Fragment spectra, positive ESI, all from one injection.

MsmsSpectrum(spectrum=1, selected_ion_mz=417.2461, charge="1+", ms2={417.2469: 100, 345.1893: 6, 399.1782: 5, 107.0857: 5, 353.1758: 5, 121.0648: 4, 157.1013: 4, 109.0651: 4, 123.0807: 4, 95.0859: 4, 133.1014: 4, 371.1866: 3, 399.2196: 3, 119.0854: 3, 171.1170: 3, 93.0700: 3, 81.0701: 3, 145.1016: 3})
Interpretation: Likely formula C19H38O8 ([M+Na]+, ion C19H38NaO8+). Another ion of the same compound would help confirm this. It comes off at 6.8 min.
Peaks:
- m/z 417.2469 precursor
- m/z 345.1893 C15H30NaO7+ (C4H8O lost)
- m/z 171.1170 C13H15+
- m/z 157.1013 C12H13+
- m/z 145.1016 C11H13+
- m/z 133.1014 C10H13+
- m/z 123.0807 C8H11O+
- m/z 121.0648 C8H9O+
- m/z 119.0854 C9H11+
- m/z 109.0651 C7H9O+
- m/z 107.0857 C8H11+
- m/z 95.0859 C7H11+
- m/z 93.0700 C7H9+
- m/z 81.0701 C6H9+

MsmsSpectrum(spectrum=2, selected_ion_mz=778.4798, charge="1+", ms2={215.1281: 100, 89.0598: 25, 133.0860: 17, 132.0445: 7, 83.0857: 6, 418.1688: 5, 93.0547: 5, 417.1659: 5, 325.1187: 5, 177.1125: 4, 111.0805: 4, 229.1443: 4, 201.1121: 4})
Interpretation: Likely formula C35H68O17 ([M+NH4]+, ion C35H72NO17+). A better scan would help confirm this. It comes off at 7.7 min.
Structure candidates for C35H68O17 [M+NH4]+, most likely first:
- O=C(O)CCCCCCCC(=O)OCCOCCOCCOCCOCCOCCOCCOCCOCCOCCOCCOCCOCCO (in silico): 0.17
- not listed: 0.83
Peaks:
- m/z 229.1443 C12H21O4+
- m/z 215.1281 C11H19O4+
- m/z 201.1121 C10H17O4+
- m/z 177.1125 C8H17O4+
- m/z 133.0860 C6H13O3+
- m/z 111.0805 C7H11O+
- m/z 93.0547 C3H9O3+
- m/z 89.0598 C4H9O2+
- m/z 83.0857 C6H11+

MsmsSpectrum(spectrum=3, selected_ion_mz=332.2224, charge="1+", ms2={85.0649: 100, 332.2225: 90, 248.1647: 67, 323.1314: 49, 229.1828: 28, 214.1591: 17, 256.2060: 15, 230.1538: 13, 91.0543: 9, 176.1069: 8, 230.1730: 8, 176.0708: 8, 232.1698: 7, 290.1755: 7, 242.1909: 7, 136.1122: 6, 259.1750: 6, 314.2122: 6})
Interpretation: Best ion formula, uncertain: C20H30NO3+. It comes off at 8.3 min.
Peaks:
- m/z 332.2225 precursor
- m/z 314.2122 C20H28NO2+ (H2O lost)
- m/z 290.1755 C17H24NO3+ (C3H6 lost)
- m/z 256.2060 C18H26N+ (C2H4O3 lost)
- m/z 248.1647 C15H22NO2+ (C5H8O lost)
- m/z 242.1909 C17H24N+ (C3H6O3 lost)
- m/z 232.1698 C15H22NO+
- m/z 230.1538 C15H20NO+
- m/z 229.1828 C16H23N+•
- m/z 214.1591 C15H20N+
- m/z 176.1069 C11H14NO+
- m/z 176.0708 C10H10NO2+
- m/z 136.1122 C9H14N+
- m/z 91.0543 C7H7+
- m/z 85.0649 C5H9O+

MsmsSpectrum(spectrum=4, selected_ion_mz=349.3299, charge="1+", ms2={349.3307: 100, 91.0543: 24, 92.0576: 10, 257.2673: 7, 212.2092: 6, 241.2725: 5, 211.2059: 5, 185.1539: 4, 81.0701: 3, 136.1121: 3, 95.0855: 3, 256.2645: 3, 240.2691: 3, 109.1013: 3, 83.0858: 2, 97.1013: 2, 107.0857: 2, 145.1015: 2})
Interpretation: Best ion formula, uncertain: C23H42NO+. The selected precursor is its M+1 isotope peak. It comes off at 9.8 min.

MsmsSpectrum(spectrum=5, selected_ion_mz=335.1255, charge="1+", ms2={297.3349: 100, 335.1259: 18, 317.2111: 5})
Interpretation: The ion is C19H20NaO4+. Another ion of the same compound would help confirm this. It comes off at 10.6 min.

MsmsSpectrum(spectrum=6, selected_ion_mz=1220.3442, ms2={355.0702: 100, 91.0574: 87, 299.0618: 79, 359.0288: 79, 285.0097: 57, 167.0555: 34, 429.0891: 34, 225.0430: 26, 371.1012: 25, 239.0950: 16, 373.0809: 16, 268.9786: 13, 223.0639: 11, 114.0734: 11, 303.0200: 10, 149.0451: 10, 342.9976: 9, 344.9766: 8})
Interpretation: Likely siloxane background ion. It comes off at 11.9 min.

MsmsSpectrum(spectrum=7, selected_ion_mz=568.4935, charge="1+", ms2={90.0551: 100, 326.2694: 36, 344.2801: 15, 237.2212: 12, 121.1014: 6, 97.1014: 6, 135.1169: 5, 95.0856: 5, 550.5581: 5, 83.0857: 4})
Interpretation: Likely formula C34H65NO5 ([M+H]+, ion C34H66NO5+). It comes off at 12.2 min.
Structure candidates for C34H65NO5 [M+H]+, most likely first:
- COC(=O)CNC(=O)CC(CCCCCCCCCCC(C)C)OC(=O)CCCCCCCCCCCC(C)C (in silico): 0.08
- CCCCCCCCCCCCCC(CC(=O)NCC(=O)OC)OC(=O)CCCCCCCCCCCC(C)C (in silico): 0.07
- not listed: 0.85
Peaks:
- m/z 344.2801 C19H38NO4+
- m/z 326.2694 C19H36NO3+
- m/z 237.2212 C16H29O+
- m/z 135.1169 C10H15+
- m/z 121.1014 C9H13+
- m/z 97.1014 C7H13+
- m/z 95.0856 C7H11+
- m/z 90.0551 C3H8NO2+
- m/z 83.0857 C6H11+

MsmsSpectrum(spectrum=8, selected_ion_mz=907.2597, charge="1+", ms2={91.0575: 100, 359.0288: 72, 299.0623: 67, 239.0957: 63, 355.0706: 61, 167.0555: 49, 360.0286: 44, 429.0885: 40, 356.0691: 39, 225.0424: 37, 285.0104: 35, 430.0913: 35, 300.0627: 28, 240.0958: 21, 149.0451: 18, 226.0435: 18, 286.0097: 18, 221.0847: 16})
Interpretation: Likely siloxane background ion. It comes off at 12.7 min.

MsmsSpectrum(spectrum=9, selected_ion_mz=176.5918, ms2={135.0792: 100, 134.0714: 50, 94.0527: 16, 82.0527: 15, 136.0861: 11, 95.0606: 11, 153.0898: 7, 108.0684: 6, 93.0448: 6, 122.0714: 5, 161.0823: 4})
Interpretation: No annotation. It comes off at 12.9 min.

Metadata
Source given for the study: environmental samples
Instrument: Q Exactive
Study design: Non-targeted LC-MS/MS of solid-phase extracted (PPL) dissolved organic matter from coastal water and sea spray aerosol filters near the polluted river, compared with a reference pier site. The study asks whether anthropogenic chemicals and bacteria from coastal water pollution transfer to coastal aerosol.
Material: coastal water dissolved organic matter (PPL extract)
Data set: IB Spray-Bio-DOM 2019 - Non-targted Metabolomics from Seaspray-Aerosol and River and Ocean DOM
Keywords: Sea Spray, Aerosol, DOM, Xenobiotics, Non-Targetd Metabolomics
